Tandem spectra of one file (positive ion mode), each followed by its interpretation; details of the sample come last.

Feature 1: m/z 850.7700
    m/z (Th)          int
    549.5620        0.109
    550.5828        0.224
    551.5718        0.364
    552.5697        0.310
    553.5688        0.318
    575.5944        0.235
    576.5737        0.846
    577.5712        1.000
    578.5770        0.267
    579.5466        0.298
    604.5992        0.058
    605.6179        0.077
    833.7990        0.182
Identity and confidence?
The ion is C53H102NO6+. What was isolated is the M+2 isotope of that ion. Retention time: 4201 s.

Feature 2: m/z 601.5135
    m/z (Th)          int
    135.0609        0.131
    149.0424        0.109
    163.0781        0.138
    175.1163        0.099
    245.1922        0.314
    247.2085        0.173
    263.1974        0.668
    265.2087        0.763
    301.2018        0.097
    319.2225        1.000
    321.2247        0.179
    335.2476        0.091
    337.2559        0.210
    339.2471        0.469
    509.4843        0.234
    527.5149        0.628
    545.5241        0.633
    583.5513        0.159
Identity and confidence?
Ion formula probably C39H69O4+. A better scan would help confirm this. Some main peaks are unassigned, so the spectrum may be mixed. Retention time: 4201 s.

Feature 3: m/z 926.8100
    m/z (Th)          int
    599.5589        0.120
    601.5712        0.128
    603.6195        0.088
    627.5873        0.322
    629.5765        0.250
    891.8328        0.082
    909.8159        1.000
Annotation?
Ion formula probably C59H108NO6+. Retention time: 4206 s.

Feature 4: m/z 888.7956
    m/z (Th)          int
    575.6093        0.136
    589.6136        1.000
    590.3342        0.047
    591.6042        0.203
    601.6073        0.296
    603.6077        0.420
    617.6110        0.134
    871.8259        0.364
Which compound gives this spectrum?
Ion formula probably C56H106NO6+. A better scan would help confirm this. Retention time: 4209 s.
Peak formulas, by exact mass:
  575.6093 C40H79O+
  591.6042 C40H79O2+
  603.6077 C41H79O2+

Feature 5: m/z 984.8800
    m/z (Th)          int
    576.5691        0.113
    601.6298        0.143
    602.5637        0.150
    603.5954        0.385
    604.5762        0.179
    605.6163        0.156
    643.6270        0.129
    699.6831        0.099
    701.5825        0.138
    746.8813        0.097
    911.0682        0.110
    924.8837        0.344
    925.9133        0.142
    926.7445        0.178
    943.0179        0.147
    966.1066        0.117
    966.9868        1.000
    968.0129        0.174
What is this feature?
Ion formula probably C63H116NO6+. What was isolated is the M+2 isotope of that ion. Retention time: 4210 s.

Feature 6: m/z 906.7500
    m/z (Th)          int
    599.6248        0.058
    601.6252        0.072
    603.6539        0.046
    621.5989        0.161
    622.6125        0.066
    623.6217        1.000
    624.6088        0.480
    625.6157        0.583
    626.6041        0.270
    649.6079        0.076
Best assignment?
Ion formula probably C58H100NO6+. A better scan would help confirm this. Retention time: 4210 s.

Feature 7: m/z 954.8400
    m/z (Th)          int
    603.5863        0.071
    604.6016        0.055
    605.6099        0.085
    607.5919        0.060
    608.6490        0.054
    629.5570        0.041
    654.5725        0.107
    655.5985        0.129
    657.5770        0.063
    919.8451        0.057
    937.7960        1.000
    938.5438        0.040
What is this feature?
Ion formula probably C61H112NO6+. Some main peaks are unassigned, so the spectrum may be mixed. Retention time: 4211 s.

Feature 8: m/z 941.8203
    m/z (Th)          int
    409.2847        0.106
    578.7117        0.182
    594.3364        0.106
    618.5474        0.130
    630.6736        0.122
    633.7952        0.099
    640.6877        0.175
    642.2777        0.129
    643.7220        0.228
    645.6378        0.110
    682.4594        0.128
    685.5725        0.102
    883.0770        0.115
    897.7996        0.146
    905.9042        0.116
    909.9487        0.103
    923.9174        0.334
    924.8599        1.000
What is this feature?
Ion formula probably C59H109N2O6+. Another ion of the same compound would help confirm this. Retention time: 4213 s.

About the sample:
Source: Mus musculus
Mass spectrometer: LTQ Orbitrap Velos
Time: 4 days
Material: lung
Method: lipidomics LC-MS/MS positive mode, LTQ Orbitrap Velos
Treatment: mock infection (PBS)
Project: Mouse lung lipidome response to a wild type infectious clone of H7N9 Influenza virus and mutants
Keywords: omics, lipidomics, H7N9
